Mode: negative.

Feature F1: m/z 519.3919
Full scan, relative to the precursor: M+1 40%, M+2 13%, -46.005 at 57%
465.2519:9 473.3838:100[C27H53O6-] 474.3880:23 475.3779:7
-> The ion is C28H55O8-. A better scan would help confirm this. Observed at 9.5 min.

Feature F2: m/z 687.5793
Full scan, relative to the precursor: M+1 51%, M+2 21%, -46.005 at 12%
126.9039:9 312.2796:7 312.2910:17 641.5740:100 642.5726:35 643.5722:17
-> Reads as inorganic or metal-containing ion. Observed at 9.6 min.

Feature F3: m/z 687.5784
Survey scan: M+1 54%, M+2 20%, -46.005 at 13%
285.1385:7 312.2782:6 312.2913:8 330.2879:7 641.5341:6[C38H73O7-] 641.5741:100[C39H77O6-] 642.5789:53
-> Best ion formula, uncertain: C40H79O8-. A better scan would help confirm this. Observed at 9.6 min.

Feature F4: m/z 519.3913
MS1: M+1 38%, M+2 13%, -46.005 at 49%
126.9047:6 161.0994:6 473.3841:100[C27H53O6-] 474.3852:40
-> Best ion formula, uncertain: C28H55O8-. Observed at 9.6 min.

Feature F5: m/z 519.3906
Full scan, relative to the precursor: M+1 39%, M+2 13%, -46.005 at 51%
387.2796:8 473.2967:6 473.3856:100[C27H53O6-] 474.3924:25 475.3853:8
-> Best ion formula, uncertain: C28H55O8-. Observed at 9.7 min.

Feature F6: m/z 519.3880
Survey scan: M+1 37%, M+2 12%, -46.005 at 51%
423.1421:5 457.2923:7 473.3844:100[C27H53O6-] 474.3306:6 474.3878:25 475.3895:5
-> The ion is C28H55O8-. A better scan would help confirm this. Observed at 9.7 min.

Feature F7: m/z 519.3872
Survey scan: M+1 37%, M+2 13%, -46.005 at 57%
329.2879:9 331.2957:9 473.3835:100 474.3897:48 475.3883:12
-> Ranked ion formulas (unconfirmed): C32H55O3S-, score 0.21. Observed at 9.8 min.

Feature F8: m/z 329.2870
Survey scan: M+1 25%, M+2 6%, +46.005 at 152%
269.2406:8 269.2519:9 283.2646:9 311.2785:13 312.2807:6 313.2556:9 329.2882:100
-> Best ion formula, uncertain: C20H41OS-. A better scan would help confirm this. Observed at 9.8 min.

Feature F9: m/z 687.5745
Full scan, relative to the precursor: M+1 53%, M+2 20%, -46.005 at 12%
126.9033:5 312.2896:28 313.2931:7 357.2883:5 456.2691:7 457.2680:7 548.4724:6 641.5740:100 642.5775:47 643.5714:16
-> Reads as inorganic or metal-containing ion. Observed at 9.8 min.

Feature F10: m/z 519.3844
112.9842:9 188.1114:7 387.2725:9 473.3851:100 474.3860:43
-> Ranked ion formulas (unconfirmed): C28H56O6P-, score 0.09. Observed at 9.8 min.

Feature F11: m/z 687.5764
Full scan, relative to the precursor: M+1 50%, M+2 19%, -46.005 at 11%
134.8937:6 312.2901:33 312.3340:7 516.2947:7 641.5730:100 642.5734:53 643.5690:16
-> Reads as inorganic or metal-containing ion. Observed at 9.9 min.

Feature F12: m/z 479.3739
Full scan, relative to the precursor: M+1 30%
165.0930:100[C10H13O2-] 389.2453:19 421.2877:16 435.3687:17
-> Likely formula C29H52O5 ([M-H]-, ion C29H51O5-). A better scan would help confirm this. Observed at 9.9 min.

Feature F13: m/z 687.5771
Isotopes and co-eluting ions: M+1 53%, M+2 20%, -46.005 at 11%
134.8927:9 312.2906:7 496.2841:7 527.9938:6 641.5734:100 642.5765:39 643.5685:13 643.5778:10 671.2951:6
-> Reads as inorganic or metal-containing ion. Observed at 9.9 min.

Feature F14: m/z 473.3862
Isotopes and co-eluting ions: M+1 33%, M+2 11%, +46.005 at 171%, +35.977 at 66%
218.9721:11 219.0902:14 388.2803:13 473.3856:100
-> Best ion formula, uncertain: C27H53O6-. Another ion of the same compound would help confirm this. Observed at 9.9 min.

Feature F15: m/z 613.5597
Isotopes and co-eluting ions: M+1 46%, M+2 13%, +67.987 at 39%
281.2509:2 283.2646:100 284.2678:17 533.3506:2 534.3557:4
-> Ranked ion formulas (unconfirmed): C38H77O3S-, score 0.08. Observed at 9.9 min.

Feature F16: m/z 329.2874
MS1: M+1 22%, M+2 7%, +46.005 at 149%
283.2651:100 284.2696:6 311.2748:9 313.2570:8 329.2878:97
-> Best ion formula, uncertain: C20H41OS-. A better scan would help confirm this. Much of the strong signal is not assigned to this ion. Observed at 9.9 min.

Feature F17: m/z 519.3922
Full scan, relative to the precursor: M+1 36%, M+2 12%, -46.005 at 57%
165.0890:7 471.8927:7 473.3862:100[C27H53O6-] 474.3896:50 475.3871:14
-> Best ion formula, uncertain: C28H55O8-. A better scan would help confirm this. Observed at 9.9 min.

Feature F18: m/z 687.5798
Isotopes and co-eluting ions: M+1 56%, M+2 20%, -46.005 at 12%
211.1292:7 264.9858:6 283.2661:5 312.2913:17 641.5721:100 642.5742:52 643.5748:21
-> Reads as inorganic or metal-containing ion. Observed at 9.9 min.

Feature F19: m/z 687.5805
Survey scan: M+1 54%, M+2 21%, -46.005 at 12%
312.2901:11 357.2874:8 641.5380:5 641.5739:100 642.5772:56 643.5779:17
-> Reads as inorganic or metal-containing ion. Observed at 10.0 min.

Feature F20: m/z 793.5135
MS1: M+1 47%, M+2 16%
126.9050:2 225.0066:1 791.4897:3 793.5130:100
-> Best ion formula, uncertain: C41H77O12S-. A better scan would help confirm this. Observed at 10.0 min.

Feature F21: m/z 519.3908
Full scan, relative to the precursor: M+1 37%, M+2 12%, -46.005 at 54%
219.0863:11 473.3832:100[C27H53O6-] 474.3889:27 475.3900:6
-> Best ion formula, uncertain: C28H55O8-. A better scan would help confirm this. Observed at 10.0 min.

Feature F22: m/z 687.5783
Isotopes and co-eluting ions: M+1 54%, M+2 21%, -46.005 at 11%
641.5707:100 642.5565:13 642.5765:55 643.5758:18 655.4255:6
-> Reads as inorganic or metal-containing ion. Observed at 10.0 min.

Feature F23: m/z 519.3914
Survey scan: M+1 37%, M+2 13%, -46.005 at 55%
126.9038:5 473.3846:100[C27H53O6-] 474.3857:29 475.3500:5 475.3876:6
-> The ion is C28H55O8-. A better scan would help confirm this. Observed at 10.0 min.

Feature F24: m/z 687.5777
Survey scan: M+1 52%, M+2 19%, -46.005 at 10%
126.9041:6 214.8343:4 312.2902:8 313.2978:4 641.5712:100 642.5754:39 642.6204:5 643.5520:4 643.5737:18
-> Reads as inorganic or metal-containing ion. Observed at 10.0 min.

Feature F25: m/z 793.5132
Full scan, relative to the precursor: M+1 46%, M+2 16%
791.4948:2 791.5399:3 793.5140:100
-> The ion is C41H77O12S-. A better scan would help confirm this. Observed at 10.0 min.

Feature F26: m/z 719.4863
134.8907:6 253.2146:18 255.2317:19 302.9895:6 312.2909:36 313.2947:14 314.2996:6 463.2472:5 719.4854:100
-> The ion is C38H72O10P-. A better scan would help confirm this. The spectrum may be mixed. Observed at 10.0 min.

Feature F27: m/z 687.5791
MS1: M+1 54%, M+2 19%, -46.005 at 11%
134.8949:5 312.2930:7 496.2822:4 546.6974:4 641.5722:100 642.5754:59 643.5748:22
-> Reads as inorganic or metal-containing ion. Observed at 10.1 min.

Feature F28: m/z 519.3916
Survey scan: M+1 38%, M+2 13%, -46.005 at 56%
413.4494:6 473.3851:100[C27H53O6-] 474.3875:52 475.3962:12
-> The ion is C28H55O8-. A better scan would help confirm this. Observed at 10.1 min.

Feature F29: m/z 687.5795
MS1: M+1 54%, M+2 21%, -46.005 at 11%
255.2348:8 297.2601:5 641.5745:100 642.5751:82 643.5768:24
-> Reads as inorganic or metal-containing ion. Observed at 10.1 min.

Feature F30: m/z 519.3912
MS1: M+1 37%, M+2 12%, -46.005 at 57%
205.0865:10[C12H13O3-] 414.9589:7 473.3860:100[C27H53O6-] 474.3878:46 475.3909:9
-> Best ion formula, uncertain: C28H55O8-. Observed at 10.1 min.

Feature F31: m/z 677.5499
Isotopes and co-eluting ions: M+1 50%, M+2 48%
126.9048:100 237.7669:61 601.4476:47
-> Reads as inorganic or metal-containing ion. A better scan would help confirm this. Observed at 10.1 min.

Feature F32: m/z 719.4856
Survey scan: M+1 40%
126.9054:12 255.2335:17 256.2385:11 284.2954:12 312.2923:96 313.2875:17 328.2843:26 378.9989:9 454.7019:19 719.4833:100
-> The ion is C38H72O10P-. A better scan would help confirm this. Observed at 10.1 min.

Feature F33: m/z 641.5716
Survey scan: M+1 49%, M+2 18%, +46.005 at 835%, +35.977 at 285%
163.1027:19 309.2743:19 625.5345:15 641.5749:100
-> Best ion formula, uncertain: C39H77O6-. A better scan would help confirm this. Observed at 10.1 min.

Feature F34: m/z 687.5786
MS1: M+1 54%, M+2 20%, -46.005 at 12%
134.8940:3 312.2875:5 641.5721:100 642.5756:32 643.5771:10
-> Reads as inorganic or metal-containing ion. Observed at 10.1 min.

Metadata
Organism or sample type: Asparagopsis taxiformis
MS platform: Bruker timsTOF
Sampling year: 2021
Time: Winter
Material: gametophyte thalli
Sample metadata: temp: 20; chromatography: Reversed phase; Phenomenex Kinetex C18 (50 x 2.1mm,1.7um)
Title: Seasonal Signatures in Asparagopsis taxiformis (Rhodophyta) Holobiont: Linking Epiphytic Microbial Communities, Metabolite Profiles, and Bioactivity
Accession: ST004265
